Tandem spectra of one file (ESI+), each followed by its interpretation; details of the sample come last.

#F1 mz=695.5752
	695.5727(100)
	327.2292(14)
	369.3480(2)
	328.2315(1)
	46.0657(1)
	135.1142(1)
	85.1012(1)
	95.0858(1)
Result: Probably CE 20:4, C47H76O2, as [M+Na]+.
Peaks:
  695.5727 = precursor
  95.0858 = C7H11+
  85.1012 = C6H13+

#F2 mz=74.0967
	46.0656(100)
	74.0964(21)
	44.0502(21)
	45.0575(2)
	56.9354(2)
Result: Composition C4H12N+; not identified further. Possibly formed in the source.
Peaks:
  74.0964 = precursor
  46.0656 = C2H8N+ (loss of C2H4)
  44.0502 = C2H6N+ (loss of C2H6)

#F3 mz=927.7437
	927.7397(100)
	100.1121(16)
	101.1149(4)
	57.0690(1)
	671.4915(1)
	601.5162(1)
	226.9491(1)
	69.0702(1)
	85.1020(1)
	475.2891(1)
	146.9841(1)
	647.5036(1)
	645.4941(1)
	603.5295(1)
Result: Small ions: 100.1121 C6H14N+, 57.0690 C4H9+. No formula scored well. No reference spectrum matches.

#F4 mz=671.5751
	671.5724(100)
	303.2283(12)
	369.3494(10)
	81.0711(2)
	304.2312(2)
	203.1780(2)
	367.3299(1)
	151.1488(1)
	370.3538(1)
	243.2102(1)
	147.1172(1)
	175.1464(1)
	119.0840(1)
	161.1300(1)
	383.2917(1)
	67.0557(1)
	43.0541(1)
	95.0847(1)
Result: Probably CE 18:2, C45H76O2, as [M+Na]+.
Peaks:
  671.5724 = precursor
  243.2102 = C18H27+
  151.1488 = C11H19+
  147.1172 = C11H15+
  95.0847 = C7H11+
  81.0711 = C6H9+
  43.0541 = C3H7+

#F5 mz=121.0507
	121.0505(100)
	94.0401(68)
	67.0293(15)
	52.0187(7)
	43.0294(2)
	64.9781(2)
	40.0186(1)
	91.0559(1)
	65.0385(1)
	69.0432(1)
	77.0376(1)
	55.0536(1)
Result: Likely Purine, c1ncc2nc[nH]c2n1 (C5H4N4, [M+H]+).
Structure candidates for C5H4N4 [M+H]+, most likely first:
  0.86 Purine, c1ncc2nc[nH]c2n1
  0.14 other
Peaks:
  121.0505 = precursor
  94.0401 = C4H4N3+ (loss of HCN)
  67.0293 = C3H3N2+ (loss of C2H2N2)
  52.0187 = C3H2N+ (loss of C2H3N3)

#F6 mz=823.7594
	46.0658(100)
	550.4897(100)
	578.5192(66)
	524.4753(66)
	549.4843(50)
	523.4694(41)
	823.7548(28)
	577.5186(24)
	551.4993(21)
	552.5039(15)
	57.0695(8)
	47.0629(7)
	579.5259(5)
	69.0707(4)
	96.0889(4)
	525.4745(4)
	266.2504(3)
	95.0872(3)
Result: Small ions: 57.0695 C4H9+, 46.0658 C2H8N+. No formula scored well. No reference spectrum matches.

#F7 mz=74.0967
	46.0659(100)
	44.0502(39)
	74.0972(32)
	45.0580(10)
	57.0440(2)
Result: Composition C4H12N+; not identified further. Possibly formed in the source.
Peaks:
  74.0972 = precursor
  46.0659 = C2H8N+ (loss of C2H4)
  44.0502 = C2H6N+ (loss of C2H6)

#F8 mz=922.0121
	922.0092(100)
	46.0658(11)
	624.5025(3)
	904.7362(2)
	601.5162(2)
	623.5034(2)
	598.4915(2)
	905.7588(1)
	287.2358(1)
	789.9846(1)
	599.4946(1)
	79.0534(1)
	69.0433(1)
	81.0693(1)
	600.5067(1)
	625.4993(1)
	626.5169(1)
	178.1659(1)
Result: Small ions: 69.0433 C3H5N2+, 46.0658 C2H8N+. No formula scored well. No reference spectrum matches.

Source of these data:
Source: Homo sapiens
Instrument: 6545 Q-TOF LC/MS
Project: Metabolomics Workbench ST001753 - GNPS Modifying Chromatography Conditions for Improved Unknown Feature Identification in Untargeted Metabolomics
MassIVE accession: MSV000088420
